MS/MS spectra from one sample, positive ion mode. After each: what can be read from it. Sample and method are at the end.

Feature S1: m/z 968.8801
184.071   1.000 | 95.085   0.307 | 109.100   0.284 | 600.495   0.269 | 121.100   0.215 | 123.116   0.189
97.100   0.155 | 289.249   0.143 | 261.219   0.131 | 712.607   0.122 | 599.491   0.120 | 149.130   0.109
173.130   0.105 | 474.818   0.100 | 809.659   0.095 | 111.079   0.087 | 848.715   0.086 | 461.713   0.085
Small ions: 97.100 C7H13+, 95.085 C7H11+. RT 72.7 min.

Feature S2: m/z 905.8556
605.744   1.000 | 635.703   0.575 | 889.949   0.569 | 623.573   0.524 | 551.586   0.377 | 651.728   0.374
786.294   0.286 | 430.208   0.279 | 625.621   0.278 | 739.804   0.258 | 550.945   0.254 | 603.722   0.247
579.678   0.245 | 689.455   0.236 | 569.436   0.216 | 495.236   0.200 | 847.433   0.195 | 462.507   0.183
Composition C58H113O6+; not identified further. A better scan would help confirm this. Some main peaks are unassigned, so the spectrum may be mixed. RT 72.8 min.

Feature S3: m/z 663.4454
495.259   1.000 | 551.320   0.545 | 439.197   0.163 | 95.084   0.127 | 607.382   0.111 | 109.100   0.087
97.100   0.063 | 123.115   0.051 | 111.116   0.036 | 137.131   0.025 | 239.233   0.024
Neutral losses: C4H8 to 607.382. Tentative formulas, best first: C38H63O9+, score 0.45. RT 73.6 min.

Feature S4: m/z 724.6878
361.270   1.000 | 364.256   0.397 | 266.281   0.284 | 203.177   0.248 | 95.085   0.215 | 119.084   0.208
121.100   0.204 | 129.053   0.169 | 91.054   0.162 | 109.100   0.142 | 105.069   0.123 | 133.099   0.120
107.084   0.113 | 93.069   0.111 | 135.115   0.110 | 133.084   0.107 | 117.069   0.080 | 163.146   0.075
Small ions: 93.069 C7H9+, 91.054 C7H7+. Often a marker: 91.054 (benzyl or tropylium); isomers are possible. RT 74.6 min.

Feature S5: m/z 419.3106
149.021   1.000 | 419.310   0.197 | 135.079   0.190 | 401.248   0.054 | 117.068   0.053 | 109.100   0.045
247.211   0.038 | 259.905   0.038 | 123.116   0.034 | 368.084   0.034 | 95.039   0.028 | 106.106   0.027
Best ion formula, uncertain: C18H35N12+. A better scan would help confirm this. RT 75.4 min.

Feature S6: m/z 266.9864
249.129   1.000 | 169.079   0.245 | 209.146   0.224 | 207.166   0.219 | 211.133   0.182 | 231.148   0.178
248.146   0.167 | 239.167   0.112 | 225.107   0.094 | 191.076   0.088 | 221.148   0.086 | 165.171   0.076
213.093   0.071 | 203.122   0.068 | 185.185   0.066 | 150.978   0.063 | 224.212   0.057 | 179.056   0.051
Reads as inorganic or metal-containing ion. A better scan would help confirm this. RT 75.5 min.

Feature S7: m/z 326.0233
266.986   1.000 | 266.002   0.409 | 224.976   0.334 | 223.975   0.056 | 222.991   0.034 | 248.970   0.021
Reads as inorganic or metal-containing ion. RT 76.0 min.

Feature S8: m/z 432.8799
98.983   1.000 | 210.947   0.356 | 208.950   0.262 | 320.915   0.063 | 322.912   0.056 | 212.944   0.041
Reads as inorganic or metal-containing ion. RT 76.1 min.

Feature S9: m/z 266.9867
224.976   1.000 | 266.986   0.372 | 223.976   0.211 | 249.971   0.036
Reads as inorganic or metal-containing ion. RT 76.7 min.

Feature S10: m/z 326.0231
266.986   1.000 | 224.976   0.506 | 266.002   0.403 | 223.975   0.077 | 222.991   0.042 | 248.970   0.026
Reads as inorganic or metal-containing ion. RT 77.0 min.

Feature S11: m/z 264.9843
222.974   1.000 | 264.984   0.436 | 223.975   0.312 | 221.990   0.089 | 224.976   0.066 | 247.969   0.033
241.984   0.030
Reads as inorganic or metal-containing ion. RT 77.1 min.

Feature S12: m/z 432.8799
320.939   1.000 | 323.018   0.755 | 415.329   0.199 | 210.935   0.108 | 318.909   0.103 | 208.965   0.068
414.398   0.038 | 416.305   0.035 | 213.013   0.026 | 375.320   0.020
Reads as inorganic or metal-containing ion. A better scan would help confirm this. RT 77.2 min.

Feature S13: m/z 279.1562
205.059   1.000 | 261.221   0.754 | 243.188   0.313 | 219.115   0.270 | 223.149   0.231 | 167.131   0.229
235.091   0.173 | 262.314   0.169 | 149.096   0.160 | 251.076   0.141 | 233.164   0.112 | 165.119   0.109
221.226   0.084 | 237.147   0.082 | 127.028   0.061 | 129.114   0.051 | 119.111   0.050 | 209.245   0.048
Best ion formula, uncertain: C14H24NaO4+. A better scan would help confirm this. Some main peaks are unassigned, so the spectrum may be mixed. RT 77.4 min.

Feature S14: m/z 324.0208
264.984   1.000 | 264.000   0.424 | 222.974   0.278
Neutral losses: C2H4O2 to 264.000. Tentative formulas, best first: C18H8ClFNO2+, score 0.62; C10H14NO7S2+, score 0.21. If right, neutral C18H7ClFNO2, [M+H]+. RT 77.4 min.

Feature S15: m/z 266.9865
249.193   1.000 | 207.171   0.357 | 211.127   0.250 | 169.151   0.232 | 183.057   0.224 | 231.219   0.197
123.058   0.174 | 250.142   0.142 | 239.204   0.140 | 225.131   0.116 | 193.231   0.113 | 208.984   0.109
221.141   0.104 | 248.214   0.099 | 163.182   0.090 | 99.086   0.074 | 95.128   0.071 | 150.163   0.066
Reads as inorganic or metal-containing ion. A better scan would help confirm this. RT 77.8 min.

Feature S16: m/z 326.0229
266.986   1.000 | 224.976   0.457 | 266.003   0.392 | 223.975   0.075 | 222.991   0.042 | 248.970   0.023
Reads as inorganic or metal-containing ion. RT 78.1 min.

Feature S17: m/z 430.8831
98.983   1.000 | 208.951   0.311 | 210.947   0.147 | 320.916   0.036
Reads as inorganic or metal-containing ion. RT 78.1 min.

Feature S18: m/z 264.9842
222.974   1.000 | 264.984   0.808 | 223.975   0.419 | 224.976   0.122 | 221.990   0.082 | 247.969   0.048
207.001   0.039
Reads as inorganic or metal-containing ion. RT 78.1 min.

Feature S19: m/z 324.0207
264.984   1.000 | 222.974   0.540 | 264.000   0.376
Reads as inorganic or metal-containing ion. A better scan would help confirm this. RT 78.4 min.

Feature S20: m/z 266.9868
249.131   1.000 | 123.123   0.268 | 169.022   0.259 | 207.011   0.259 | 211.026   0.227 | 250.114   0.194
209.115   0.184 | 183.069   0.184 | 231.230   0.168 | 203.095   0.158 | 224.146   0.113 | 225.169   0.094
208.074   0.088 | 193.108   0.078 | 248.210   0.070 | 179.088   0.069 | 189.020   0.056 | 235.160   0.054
Reads as inorganic or metal-containing ion. A better scan would help confirm this. RT 78.9 min.

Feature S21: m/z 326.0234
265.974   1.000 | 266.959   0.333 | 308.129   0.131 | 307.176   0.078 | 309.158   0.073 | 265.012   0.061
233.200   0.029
Reads as inorganic or metal-containing ion. A better scan would help confirm this. RT 79.2 min.

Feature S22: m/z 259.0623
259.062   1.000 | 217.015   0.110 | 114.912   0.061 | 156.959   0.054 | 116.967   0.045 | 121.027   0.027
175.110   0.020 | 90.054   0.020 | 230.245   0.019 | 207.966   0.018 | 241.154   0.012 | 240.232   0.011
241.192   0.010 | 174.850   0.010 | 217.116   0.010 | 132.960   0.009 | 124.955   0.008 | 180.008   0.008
Neutral losses: C3H6 to 217.015. RT 79.2 min.

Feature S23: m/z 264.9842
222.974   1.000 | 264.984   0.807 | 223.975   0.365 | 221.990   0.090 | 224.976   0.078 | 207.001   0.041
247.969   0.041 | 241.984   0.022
Reads as inorganic or metal-containing ion. RT 79.3 min.

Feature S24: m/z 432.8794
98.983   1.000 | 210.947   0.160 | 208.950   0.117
Reads as inorganic or metal-containing ion. RT 79.5 min.

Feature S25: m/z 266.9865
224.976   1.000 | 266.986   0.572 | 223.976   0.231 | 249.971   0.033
Reads as inorganic or metal-containing ion. RT 80.0 min.

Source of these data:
Species: Homo sapiens
Mass spectrometer: LTQ Orbitrap Velos
Sample: method: lipidomics LC-MS/MS, positive mode, C18 column, LTQ Orbitrap Velos; extract: MPLEx chloroform/methanol, organic phase (lipids); time: 24 h; material: cultured lung cells, lipid extract; treatment: mock infection; strain: Calu-3
Project: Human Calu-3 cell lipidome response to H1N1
